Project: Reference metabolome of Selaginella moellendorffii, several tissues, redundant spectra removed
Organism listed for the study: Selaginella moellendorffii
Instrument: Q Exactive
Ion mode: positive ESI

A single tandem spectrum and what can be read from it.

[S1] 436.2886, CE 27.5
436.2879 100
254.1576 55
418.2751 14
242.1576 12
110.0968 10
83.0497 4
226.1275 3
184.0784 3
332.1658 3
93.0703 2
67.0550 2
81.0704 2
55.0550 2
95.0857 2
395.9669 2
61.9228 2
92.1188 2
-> Tentative formulas, best first: C25H42NO3S+, score 0.82. Under C25H42NO3S+: peaks explained: 254.1576 C14H24NOS+, 242.1576 C13H24NOS+, 110.0968 C7H12N+, 93.0703 C7H9+, 83.0497 C5H7O+. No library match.
